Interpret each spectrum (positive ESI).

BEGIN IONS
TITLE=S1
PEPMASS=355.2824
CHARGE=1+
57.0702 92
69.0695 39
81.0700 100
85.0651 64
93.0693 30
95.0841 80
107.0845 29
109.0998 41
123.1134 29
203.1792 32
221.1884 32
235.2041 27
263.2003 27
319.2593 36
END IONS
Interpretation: The ion is C21H39O4+. This scan alone may not settle the call. RT 2342 s.
Peaks:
57.0702 C4H9+
69.0695 C5H9+
81.0700 C6H9+
85.0651 C5H9O+
93.0693 C7H9+
95.0841 C7H11+
107.0845 C8H11+
109.0998 C8H13+
221.1884 C15H25O+ loss of C6H14O3
235.2041 C16H27O+ loss of C5H12O3
319.2593 C21H35O2+ loss of 2 H2O

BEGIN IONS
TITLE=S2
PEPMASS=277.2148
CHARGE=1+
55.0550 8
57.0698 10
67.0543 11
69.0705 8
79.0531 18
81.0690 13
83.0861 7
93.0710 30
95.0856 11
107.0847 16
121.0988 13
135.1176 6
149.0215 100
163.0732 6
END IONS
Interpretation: The ion is C18H29O2+. Much of the strong signal is not assigned to this ion. RT 2318 s.

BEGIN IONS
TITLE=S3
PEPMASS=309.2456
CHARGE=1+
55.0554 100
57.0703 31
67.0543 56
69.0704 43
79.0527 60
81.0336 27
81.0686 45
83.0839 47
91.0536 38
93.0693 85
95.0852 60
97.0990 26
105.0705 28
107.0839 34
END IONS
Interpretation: Fragments with one fitting formula: 95.0852 C7H11+, 83.0839 C6H11+, 69.0704 C5H9+, 67.0543 C5H7+, 57.0703 C4H9+, 55.0554 C4H7+. RT 2332 s.

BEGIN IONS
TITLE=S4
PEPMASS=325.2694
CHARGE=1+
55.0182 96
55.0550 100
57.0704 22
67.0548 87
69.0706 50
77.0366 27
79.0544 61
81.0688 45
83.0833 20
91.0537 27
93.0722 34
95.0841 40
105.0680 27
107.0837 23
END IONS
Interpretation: Tentatively the lipid MG 17:1 (C20H38O4, [M+H-H2O]+). This scan alone may not settle the call. RT 2330 s.
Peaks:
55.0182 C3H3O+
55.0550 C4H7+
57.0704 C4H9+
67.0548 C5H7+
69.0706 C5H9+
79.0544 C6H7+
81.0688 C6H9+
91.0537 C7H7+
95.0841 C7H11+
105.0680 C8H9+
107.0837 C8H11+

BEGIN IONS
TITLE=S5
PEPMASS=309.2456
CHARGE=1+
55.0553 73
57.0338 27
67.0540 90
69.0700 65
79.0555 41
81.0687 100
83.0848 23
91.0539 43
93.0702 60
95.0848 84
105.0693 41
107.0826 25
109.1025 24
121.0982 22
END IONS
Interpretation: Fragments with one fitting formula: 93.0702 C7H9+, 91.0539 C7H7+, 83.0848 C6H11+, 69.0700 C5H9+, 67.0540 C5H7+, 57.0338 C3H5O+, 55.0553 C4H7+. Possible markers: 91.0539 (benzyl or tropylium). RT 2328 s.

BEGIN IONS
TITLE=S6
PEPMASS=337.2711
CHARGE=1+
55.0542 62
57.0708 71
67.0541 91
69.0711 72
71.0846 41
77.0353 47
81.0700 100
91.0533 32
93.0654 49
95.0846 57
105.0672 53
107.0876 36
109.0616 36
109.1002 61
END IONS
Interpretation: Best ion formula, uncertain: C21H37O3+. RT 2347 s.
Peaks:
55.0542 C4H7+
57.0708 C4H9+
67.0541 C5H7+
71.0846 C5H11+
81.0700 C6H9+
91.0533 C7H7+
95.0846 C7H11+
109.1002 C8H13+

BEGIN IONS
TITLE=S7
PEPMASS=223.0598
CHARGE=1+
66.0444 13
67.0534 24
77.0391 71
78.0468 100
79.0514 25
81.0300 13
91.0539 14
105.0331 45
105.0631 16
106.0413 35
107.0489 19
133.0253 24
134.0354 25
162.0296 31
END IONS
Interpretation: [M+H]+ of C11H10O5; probably Isofraxidin, COc1cc2ccc(=O)oc2c(OC)c1O or a near isomer. Class: Coumarins and derivatives. RT 2324 s.
Peaks:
67.0534 C5H7+ loss of C6H4O5
77.0391 C6H5+ loss of C5H6O5
91.0539 C7H7+ loss of C4H4O5
105.0331 C7H5O+ loss of C4H6O4
107.0489 C7H7O+ loss of C4H4O4
Candidates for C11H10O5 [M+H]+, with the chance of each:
0.08 Isofraxidin, COc1cc2ccc(=O)oc2c(OC)c1O
0.08 Fraxidin, COc1cc2ccc(=O)oc2c(O)c1OC
0.84 not listed

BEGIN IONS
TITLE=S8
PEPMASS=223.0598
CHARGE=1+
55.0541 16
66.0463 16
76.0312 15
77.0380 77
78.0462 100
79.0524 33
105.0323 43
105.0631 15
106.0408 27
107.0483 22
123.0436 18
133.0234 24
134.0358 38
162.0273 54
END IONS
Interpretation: [M+H]+ of C11H10O5; probably Isofraxidin, COc1cc2ccc(=O)oc2c(OC)c1O or a near isomer. Class: Coumarins and derivatives. RT 2346 s.
Peaks:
55.0541 C4H7+ loss of C7H4O5
77.0380 C6H5+ loss of C5H6O5
105.0323 C7H5O+ loss of C4H6O4
107.0483 C7H7O+ loss of C4H4O4
123.0436 C7H7O2+ loss of C4H4O3
Candidates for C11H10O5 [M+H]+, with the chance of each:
0.08 Isofraxidin, COc1cc2ccc(=O)oc2c(OC)c1O
0.08 Fraxidin, COc1cc2ccc(=O)oc2c(O)c1OC
0.84 not listed

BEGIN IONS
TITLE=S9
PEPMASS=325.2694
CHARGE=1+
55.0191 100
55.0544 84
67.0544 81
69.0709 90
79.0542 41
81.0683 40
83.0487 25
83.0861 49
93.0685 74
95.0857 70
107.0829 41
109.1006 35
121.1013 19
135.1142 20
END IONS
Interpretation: Tentatively the lipid MG 17:1 (C20H38O4, [M+H-H2O]+). RT 2317 s.
Peaks:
55.0191 C3H3O+
55.0544 C4H7+
67.0544 C5H7+
69.0709 C5H9+
79.0542 C6H7+
81.0683 C6H9+
83.0487 C5H7O+
83.0861 C6H11+
93.0685 C7H9+
95.0857 C7H11+
109.1006 C8H13+

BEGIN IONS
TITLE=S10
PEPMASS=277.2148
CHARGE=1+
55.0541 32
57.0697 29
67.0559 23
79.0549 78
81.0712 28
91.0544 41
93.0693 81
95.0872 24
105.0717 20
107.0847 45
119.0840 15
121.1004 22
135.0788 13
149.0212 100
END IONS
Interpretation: The ion is C18H29O2+. RT 2329 s.
Peaks:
55.0541 C4H7+
57.0697 C4H9+
79.0549 C6H7+ loss of C12H22O2
91.0544 C7H7+ loss of C11H22O2
93.0693 C7H9+ loss of C11H20O2
107.0847 C8H11+ loss of C10H18O2
119.0840 C9H11+ loss of C9H18O2
135.0788 C9H11O+ loss of C9H18O

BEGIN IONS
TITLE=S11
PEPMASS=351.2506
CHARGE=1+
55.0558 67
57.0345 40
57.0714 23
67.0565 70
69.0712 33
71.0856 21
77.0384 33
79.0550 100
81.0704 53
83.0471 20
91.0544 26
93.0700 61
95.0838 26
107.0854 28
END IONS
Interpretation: Likely formula C21H34O4 ([M+H]+, ion C21H35O4+). Class: Fatty Acyls. RT 2322 s.
Peaks:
57.0345 C3H5O+
71.0856 C5H11+
77.0384 C6H5+
79.0550 C6H7+
81.0704 C6H9+
91.0544 C7H7+
93.0700 C7H9+
95.0838 C7H11+
107.0854 C8H11+

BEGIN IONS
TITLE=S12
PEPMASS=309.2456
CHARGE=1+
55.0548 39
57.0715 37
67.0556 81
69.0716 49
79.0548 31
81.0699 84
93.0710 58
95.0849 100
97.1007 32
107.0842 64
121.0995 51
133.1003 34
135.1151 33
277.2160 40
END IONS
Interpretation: Fragments with one fitting formula: 97.1007 C7H13+, 93.0710 C7H9+, 81.0699 C6H9+, 79.0548 C6H7+, 55.0548 C4H7+. RT 2327 s.

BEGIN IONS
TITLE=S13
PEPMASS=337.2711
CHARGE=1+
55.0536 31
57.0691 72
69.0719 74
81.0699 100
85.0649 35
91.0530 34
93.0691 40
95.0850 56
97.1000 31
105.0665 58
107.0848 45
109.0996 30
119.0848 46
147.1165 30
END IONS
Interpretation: Best ion formula, uncertain: C21H37O3+. RT 2338 s.
Peaks:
55.0536 C4H7+
57.0691 C4H9+
81.0699 C6H9+
85.0649 C5H9O+
91.0530 C7H7+
93.0691 C7H9+
95.0850 C7H11+
97.1000 C7H13+
107.0848 C8H11+
109.0996 C8H13+
119.0848 C9H11+
147.1165 C11H15+ loss of C10H22O3

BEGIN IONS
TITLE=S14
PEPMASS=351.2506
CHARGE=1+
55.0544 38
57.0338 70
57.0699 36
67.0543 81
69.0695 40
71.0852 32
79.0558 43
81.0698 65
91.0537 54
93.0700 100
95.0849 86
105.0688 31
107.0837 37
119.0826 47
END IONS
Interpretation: Tentatively the lipid MG 18:3;O (C21H36O5, [M+H-H2O]+). RT 2327 s.
Peaks:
55.0544 C4H7+
57.0338 C3H5O+
57.0699 C4H9+
67.0543 C5H7+
69.0695 C5H9+
71.0852 C5H11+
81.0698 C6H9+
91.0537 C7H7+
93.0700 C7H9+
95.0849 C7H11+
105.0688 C8H9+
107.0837 C8H11+

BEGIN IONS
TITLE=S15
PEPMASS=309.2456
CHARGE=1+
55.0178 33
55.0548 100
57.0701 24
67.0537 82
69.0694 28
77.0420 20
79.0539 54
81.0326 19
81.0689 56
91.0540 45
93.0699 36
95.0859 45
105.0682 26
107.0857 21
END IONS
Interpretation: Fragments with one fitting formula: 107.0857 C8H11+, 95.0859 C7H11+, 93.0699 C7H9+, 91.0540 C7H7+, 79.0539 C6H7+, 69.0694 C5H9+, 57.0701 C4H9+, 55.0548 C4H7+, 55.0178 C3H3O+. Possible markers: 91.0540 (benzyl or tropylium). RT 2328 s.

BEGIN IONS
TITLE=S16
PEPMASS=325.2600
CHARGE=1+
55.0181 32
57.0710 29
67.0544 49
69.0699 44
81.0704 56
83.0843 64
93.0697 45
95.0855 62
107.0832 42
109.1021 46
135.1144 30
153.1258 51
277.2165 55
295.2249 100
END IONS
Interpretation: Fragments with one fitting formula: 109.1021 C8H13+, 95.0855 C7H11+, 93.0697 C7H9+, 83.0843 C6H11+, 81.0704 C6H9+, 69.0699 C5H9+, 67.0544 C5H7+, 57.0710 C4H9+, 55.0181 C3H3O+. RT 2340 s.

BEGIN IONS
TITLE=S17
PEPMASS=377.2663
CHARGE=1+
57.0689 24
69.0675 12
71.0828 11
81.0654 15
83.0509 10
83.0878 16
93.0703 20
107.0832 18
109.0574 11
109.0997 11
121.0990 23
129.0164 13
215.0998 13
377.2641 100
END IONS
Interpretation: Best ion formula, uncertain: C23H37O4+. RT 2339 s.

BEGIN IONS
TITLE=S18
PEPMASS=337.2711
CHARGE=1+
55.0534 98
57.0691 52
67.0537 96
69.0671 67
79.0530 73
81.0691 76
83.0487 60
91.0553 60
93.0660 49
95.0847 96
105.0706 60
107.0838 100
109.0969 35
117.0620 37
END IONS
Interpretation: Tentatively the lipid MG 18:2 (C21H38O4, [M+H-H2O]+). RT 2338 s.
Peaks:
55.0534 C4H7+
57.0691 C4H9+
67.0537 C5H7+
79.0530 C6H7+
81.0691 C6H9+
83.0487 C5H7O+
91.0553 C7H7+
95.0847 C7H11+
105.0706 C8H9+
107.0838 C8H11+

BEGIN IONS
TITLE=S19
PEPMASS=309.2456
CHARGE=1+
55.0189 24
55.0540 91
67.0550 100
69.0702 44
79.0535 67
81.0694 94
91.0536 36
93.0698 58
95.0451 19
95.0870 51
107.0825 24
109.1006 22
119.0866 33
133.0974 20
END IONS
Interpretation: Fragments with one fitting formula: 93.0698 C7H9+, 69.0702 C5H9+, 67.0550 C5H7+, 55.0540 C4H7+, 55.0189 C3H3O+. RT 2333 s.

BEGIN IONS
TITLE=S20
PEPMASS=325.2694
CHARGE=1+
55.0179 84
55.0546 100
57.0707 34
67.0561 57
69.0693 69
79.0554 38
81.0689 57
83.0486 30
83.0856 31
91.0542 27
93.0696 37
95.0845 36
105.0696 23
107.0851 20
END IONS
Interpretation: Tentatively the lipid MG 17:1 (C20H38O4, [M+H-H2O]+). RT 2317 s.
Peaks:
55.0179 C3H3O+
55.0546 C4H7+
57.0707 C4H9+
69.0693 C5H9+
79.0554 C6H7+
81.0689 C6H9+
83.0486 C5H7O+
83.0856 C6H11+
91.0542 C7H7+
93.0696 C7H9+
95.0845 C7H11+
105.0696 C8H9+
107.0851 C8H11+

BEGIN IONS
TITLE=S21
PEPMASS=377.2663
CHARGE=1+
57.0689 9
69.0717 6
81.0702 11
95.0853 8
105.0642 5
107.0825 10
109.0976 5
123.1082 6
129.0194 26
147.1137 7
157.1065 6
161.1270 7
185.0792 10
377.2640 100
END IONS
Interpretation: The ion is C23H37O4+. This scan alone may not settle the call. RT 2344 s.

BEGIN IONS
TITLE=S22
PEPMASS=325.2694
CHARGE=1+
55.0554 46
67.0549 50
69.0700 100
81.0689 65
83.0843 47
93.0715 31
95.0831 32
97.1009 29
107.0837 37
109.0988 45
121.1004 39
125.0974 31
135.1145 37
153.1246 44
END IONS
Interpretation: Best ion formula, uncertain: C20H37O3+. RT 2329 s.
Peaks:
55.0554 C4H7+
67.0549 C5H7+
69.0700 C5H9+
81.0689 C6H9+
83.0843 C6H11+
97.1009 C7H13+
107.0837 C8H11+

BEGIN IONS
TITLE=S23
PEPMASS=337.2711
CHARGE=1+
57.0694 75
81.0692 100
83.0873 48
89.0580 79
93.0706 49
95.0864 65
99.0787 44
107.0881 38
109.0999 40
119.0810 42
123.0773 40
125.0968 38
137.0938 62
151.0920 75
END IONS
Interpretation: Best ion formula, uncertain: C21H37O3+. RT 2346 s.
Peaks:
57.0694 C4H9+
81.0692 C6H9+
93.0706 C7H9+
95.0864 C7H11+
99.0787 C6H11O+
109.0999 C8H13+
125.0968 C8H13O+

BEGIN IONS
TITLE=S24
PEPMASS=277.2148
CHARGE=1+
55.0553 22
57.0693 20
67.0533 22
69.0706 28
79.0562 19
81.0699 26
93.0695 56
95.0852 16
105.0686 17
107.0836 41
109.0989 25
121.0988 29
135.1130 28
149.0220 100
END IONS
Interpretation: The ion is C18H29O2+. Class: Fatty Acyls. RT 2328 s.
Peaks:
55.0553 C4H7+
57.0693 C4H9+
67.0533 C5H7+
69.0706 C5H9+
81.0699 C6H9+ loss of C12H20O2
93.0695 C7H9+ loss of C11H20O2
95.0852 C7H11+ loss of C11H18O2
105.0686 C8H9+ loss of C10H20O2
107.0836 C8H11+ loss of C10H18O2

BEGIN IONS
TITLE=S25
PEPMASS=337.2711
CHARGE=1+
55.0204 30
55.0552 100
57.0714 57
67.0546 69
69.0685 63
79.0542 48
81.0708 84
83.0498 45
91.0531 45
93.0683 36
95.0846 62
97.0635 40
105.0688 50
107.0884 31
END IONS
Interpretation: Tentatively the lipid MG 18:2 (C21H38O4, [M+H-H2O]+). RT 2334 s.
Peaks:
55.0552 C4H7+
67.0546 C5H7+
69.0685 C5H9+
79.0542 C6H7+
81.0708 C6H9+
83.0498 C5H7O+
91.0531 C7H7+
93.0683 C7H9+
95.0846 C7H11+
97.0635 C6H9O+
105.0688 C8H9+

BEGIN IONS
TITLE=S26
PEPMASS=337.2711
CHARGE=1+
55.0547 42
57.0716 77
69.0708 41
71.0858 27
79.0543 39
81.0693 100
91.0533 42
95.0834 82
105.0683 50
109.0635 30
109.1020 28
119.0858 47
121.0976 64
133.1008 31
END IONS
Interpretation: Tentatively the lipid MG 18:2 (C21H38O4, [M+H-H2O]+). RT 2333 s.
Peaks:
55.0547 C4H7+
69.0708 C5H9+
71.0858 C5H11+
79.0543 C6H7+
81.0693 C6H9+
91.0533 C7H7+
105.0683 C8H9+
109.0635 C7H9O+
109.1020 C8H13+
119.0858 C9H11+

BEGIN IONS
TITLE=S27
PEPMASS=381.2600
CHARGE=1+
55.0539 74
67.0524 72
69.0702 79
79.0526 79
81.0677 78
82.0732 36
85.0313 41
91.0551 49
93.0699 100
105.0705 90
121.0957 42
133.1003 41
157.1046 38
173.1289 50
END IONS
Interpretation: Best ion formula, uncertain: C22H37O5+. Much of the strong signal is not assigned to this ion. RT 2326 s.

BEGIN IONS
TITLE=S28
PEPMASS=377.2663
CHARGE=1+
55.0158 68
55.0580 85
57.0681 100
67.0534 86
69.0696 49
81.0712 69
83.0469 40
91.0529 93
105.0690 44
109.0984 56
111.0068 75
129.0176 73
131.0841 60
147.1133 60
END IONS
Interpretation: The ion is C23H37O4+. Much of the strong signal is not assigned to this ion. RT 2345 s.

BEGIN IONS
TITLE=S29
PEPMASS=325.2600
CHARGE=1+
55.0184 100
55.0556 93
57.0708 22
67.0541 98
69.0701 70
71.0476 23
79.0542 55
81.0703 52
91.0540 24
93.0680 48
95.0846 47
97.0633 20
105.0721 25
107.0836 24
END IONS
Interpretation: Fragments with one fitting formula: 91.0540 C7H7+, 81.0703 C6H9+, 79.0542 C6H7+, 69.0701 C5H9+, 67.0541 C5H7+, 57.0708 C4H9+, 55.0184 C3H3O+. Possible markers: 91.0540 (benzyl or tropylium). RT 2340 s.

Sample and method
Organism: Sarcandra hainanensis
Instrument: 6520B Q-TOF LC/MS
Study design: UPLC-MS/MS profiling of a Sarcandra hainanensis plant extract to discover lindenane sesquiterpenoids. Runs differ only by the precursor m/z range acquired; there is no comparison between experimental groups.
Material: plant extract
Project: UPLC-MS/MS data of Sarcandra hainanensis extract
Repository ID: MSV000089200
